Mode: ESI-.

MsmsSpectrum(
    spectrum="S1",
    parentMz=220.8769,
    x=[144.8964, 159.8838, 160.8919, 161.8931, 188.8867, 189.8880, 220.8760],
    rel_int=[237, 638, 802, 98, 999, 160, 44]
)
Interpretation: Likely inorganic or metal-containing ion. It comes off at 21.0 min. CE 21.5.

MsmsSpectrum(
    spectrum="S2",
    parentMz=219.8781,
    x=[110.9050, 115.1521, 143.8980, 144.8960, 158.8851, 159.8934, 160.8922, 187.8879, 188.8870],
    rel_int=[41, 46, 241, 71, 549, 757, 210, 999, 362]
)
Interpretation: Likely inorganic or metal-containing ion. It comes off at 21.0 min. CE 21.5.

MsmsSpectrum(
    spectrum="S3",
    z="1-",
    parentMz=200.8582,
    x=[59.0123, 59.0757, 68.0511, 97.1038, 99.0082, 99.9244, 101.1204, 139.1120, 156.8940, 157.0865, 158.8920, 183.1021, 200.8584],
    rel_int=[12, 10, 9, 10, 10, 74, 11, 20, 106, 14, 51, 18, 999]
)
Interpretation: Likely inorganic or metal-containing ion. The spectrum may be mixed. It comes off at 21.0 min. CE 21.5.

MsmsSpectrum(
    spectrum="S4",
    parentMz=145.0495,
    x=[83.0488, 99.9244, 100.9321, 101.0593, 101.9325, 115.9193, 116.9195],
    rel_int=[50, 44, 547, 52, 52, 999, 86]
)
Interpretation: Likely inorganic or metal-containing ion. The spectrum may be mixed. It comes off at 21.1 min. CE 21.5.

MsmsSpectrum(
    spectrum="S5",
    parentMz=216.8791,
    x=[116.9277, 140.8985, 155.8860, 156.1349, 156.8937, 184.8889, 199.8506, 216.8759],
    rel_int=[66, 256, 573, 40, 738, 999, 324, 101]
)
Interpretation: Likely inorganic or metal-containing ion. It comes off at 21.1 min. CE 21.5.

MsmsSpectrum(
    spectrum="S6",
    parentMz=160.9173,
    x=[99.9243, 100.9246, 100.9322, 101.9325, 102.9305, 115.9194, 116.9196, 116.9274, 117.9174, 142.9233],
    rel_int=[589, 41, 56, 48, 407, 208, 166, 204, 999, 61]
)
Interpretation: Likely inorganic or metal-containing ion. The spectrum may be mixed. It comes off at 21.1 min. CE 21.5.

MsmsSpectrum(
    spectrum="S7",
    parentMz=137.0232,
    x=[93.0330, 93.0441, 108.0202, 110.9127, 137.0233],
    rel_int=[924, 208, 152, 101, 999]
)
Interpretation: Likely inorganic or metal-containing ion. A better scan would help confirm this. It comes off at 21.1 min. CE 21.5.

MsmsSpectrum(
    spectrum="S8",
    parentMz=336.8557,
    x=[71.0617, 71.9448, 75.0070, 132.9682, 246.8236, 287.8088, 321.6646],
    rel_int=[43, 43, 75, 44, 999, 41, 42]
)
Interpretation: Likely inorganic or metal-containing ion. It comes off at 21.1 min. CE 21.5.

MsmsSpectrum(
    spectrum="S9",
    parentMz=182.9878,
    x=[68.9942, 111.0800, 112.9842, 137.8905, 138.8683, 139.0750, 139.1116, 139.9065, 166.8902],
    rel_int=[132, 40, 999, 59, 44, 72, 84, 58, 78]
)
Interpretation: Likely inorganic or metal-containing ion. It comes off at 21.1 min. CE 21.5.

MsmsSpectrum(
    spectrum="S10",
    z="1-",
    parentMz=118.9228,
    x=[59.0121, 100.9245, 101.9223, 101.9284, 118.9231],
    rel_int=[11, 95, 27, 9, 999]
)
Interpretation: Likely inorganic or metal-containing ion. The spectrum may be mixed. It comes off at 21.1 min. CE 21.5.

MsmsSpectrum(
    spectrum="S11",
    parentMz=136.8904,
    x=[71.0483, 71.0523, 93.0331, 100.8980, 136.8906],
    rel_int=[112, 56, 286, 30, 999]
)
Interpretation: Likely inorganic or metal-containing ion. A better scan would help confirm this. The spectrum may be mixed. It comes off at 21.1 min. CE 21.5.

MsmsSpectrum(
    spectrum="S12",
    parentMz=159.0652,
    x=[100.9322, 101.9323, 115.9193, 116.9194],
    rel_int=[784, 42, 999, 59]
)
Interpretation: Likely inorganic or metal-containing ion. The spectrum may be mixed. It comes off at 21.1 min. CE 21.5.

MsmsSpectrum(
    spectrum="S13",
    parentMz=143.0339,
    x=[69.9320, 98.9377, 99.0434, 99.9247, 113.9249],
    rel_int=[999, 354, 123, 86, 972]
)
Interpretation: Likely inorganic or metal-containing ion. A better scan would help confirm this. The spectrum may be mixed. It comes off at 21.1 min. CE 21.5.

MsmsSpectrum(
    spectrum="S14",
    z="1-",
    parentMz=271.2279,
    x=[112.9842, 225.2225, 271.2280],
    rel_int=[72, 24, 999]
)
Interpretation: Best ion formula, uncertain: C16H31O3-. A better scan would help confirm this. It comes off at 21.1 min. CE 21.5.

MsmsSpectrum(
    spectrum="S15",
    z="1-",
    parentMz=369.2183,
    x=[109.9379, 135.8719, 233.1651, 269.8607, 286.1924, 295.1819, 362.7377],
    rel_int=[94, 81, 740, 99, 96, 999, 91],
    label=["", "", "C14H21N2O-", "", "", "C19H23N2O- (C3H6O2 lost)", ""]
)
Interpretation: Best ion formula, uncertain: C22H29N2O3-. A better scan would help confirm this. It comes off at 21.1 min. CE 21.5.

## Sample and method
Species: Solanum lycopersicum
Acquired on: Thermo Q Exactive Plus Orbitrap
Extract: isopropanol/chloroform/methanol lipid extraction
Treatment: hypoxia (48 h waterlogging)
Strain: Moneymaker
Method: C30 reversed phase, negative mode
Material: roots
Data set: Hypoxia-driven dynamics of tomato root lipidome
